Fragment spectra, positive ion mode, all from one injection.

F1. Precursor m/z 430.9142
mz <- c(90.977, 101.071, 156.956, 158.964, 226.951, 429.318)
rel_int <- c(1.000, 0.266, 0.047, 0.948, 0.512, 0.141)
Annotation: Probably not a sample metabolite as such: salt cluster ion, C6H6O12Na7+. Observed at 21.0 min.

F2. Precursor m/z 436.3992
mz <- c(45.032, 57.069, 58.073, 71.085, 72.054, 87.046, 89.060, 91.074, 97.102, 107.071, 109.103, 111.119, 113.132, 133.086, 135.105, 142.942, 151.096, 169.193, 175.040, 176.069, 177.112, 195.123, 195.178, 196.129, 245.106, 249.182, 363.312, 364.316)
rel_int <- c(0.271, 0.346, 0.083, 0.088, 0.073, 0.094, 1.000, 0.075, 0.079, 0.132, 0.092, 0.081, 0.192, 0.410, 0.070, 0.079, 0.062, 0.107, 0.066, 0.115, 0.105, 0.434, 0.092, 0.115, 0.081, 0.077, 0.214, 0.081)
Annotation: C24H54NO5+; most likely C24H50O5 as [M+NH4]+. No structure assigned. Observed at 20.7 min.
Candidates for C24H50O5 [M+NH4]+, with the chance of each: 2-[2-[2-(2-hexadecoxyethoxy)ethoxy]ethoxy]ethanol, CCCCCCCCCCCCCCCCOCCOCCOCCOCCO (46%); 2-[2-[2-(2-hexadecan-6-yloxyethoxy)ethoxy]ethoxy]ethanol, CCCCCCCCCCC(CCCCC)OCCOCCOCCOCCO (5%); not listed (49%)

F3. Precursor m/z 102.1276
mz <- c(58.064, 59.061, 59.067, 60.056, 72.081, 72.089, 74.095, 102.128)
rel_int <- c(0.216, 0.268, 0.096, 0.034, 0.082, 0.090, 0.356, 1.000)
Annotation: Composition C6H16N+; not identified further. A better scan would help confirm this. Observed at 20.6 min.

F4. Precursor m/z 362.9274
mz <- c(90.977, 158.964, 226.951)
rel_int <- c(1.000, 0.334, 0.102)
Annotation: Probably not a sample metabolite as such: salt cluster ion, C5H5O10Na6+. Observed at 21.1 min.

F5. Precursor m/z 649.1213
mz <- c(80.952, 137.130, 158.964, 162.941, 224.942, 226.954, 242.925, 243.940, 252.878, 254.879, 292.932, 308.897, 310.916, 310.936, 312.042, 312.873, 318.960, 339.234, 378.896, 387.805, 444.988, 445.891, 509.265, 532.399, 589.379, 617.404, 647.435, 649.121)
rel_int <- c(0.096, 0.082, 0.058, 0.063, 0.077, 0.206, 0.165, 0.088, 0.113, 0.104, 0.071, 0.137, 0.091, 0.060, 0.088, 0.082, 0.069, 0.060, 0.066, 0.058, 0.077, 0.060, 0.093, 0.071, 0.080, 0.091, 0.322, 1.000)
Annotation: Likely inorganic or metal-containing ion. Observed at 20.8 min.

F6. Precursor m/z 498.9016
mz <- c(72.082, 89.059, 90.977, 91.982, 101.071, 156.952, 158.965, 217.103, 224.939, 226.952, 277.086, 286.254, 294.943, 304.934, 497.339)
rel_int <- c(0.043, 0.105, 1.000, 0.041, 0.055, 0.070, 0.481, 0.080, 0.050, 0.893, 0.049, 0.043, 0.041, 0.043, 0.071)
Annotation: Probably not a sample metabolite as such: salt cluster ion, C7H3O10F6Na6+. Observed at 21.0 min.

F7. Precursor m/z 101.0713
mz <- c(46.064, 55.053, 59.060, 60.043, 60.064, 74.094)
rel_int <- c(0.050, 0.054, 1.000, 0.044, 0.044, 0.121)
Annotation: Precursor loses C2H2O to 59.060. C4H9N2O+; most likely C4H8N2O as [M+H]+. No structure assigned. A better scan would help confirm this. Observed at 21.1 min.

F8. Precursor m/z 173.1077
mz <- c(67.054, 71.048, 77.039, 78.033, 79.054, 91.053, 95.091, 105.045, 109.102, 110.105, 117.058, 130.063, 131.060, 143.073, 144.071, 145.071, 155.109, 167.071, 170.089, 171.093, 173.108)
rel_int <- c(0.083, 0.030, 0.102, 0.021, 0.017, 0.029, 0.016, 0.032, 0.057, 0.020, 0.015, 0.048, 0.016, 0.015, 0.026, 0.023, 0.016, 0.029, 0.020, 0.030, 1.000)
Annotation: Precursor loses C3H6 to 131.060, C5H8 to 105.045. Peaks explained: 105.045 C6H5N2+, 77.039 C6H5+, 67.054 C5H7+. Composition C11H13N2+; not identified further. Observed at 20.8 min.

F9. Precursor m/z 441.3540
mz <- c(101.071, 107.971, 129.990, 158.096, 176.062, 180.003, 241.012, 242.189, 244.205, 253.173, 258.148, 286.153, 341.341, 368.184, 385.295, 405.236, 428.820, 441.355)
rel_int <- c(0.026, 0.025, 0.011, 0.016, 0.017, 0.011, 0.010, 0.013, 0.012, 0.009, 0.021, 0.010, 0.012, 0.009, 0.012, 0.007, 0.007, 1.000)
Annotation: Best ion formula, uncertain: C24H50NaO5+. Another ion of the same compound would help confirm this. Observed at 20.7 min.

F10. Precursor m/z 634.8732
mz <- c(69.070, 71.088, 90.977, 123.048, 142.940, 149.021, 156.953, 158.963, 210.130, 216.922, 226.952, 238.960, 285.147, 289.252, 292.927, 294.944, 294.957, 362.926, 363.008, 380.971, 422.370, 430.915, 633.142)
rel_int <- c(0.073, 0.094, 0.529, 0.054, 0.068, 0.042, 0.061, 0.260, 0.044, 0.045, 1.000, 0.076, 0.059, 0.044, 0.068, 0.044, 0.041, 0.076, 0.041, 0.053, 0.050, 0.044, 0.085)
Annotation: Likely inorganic or metal-containing ion. Observed at 21.0 min.

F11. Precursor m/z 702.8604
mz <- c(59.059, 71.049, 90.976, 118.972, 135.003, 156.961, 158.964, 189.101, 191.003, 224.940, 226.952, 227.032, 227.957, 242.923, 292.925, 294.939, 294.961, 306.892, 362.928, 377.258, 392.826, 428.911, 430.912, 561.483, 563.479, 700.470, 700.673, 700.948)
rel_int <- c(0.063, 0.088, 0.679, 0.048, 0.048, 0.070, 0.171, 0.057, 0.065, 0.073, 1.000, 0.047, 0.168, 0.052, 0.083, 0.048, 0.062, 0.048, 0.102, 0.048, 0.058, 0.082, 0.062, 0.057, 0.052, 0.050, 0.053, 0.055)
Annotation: Probably not a sample metabolite as such: salt cluster ion, C7H14O21P2Na9+. A better scan would help confirm this. Observed at 21.0 min.

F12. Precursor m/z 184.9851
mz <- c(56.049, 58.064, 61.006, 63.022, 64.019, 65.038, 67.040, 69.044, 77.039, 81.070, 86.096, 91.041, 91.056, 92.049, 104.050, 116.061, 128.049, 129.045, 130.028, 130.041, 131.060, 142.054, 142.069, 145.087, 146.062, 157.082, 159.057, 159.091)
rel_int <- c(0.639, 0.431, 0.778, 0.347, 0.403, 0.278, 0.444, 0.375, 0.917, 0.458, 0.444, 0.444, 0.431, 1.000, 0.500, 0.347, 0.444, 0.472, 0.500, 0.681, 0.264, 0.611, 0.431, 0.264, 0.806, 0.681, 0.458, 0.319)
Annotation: No annotation. Observed at 20.8 min.

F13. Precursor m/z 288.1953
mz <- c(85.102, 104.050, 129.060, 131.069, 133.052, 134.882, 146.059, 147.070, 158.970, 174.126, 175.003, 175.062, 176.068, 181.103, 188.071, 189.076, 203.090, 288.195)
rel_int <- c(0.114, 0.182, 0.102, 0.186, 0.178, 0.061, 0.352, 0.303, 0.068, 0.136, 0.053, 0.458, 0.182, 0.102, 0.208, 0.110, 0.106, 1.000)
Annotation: Composition C18H26NO2+; not identified further. A better scan would help confirm this. Observed at 21.0 min.

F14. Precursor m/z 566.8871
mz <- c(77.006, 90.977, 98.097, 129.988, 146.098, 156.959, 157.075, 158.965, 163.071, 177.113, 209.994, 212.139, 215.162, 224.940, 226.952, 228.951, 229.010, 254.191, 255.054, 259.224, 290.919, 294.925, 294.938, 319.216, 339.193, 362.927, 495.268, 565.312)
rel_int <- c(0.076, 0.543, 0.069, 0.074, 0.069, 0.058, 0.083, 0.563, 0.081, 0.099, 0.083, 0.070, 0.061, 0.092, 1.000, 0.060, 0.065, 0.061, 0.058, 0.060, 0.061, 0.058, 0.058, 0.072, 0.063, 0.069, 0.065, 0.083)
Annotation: Likely inorganic or metal-containing ion. A better scan would help confirm this. Observed at 20.9 min.

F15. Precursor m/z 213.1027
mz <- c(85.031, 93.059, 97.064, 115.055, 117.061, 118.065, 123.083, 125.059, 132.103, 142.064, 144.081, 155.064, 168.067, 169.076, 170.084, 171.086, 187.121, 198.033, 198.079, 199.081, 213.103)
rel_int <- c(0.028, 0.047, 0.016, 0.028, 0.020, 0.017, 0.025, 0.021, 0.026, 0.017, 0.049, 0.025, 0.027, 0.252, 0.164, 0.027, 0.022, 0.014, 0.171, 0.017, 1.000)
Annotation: Tentatively Harmine, COc1ccc2c(c1)[nH]c1c(C)nccc12 (C13H12N2O, [M+H]+). A better scan would help confirm this. Observed at 21.1 min.
Candidates for C13H12N2O [M+H]+, with the chance of each: Harmine, COc1ccc2c(c1)[nH]c1c(C)nccc12 (63%); 4-Methoxy-1-methyl-9h-pyrido[3,4-b]indole, COc1cnc(C)c2[nH]c3ccccc3c12 (11%); 6-Methoxyharman, COc1ccc2[nH]c3c(C)nccc3c2c1 (7%); not listed (19%)

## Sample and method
Organism: Pseudomonas aeruginosa
Instrument: timsTOF Pro
Sample: strain: isolate CH4591; method: reversed-phase C18 LC-MS, ESI positive, timsTOF Pro; extract: methanol; time: grown to OD600 about 2; medium: LB medium; material: bacterial cell pellet
Study: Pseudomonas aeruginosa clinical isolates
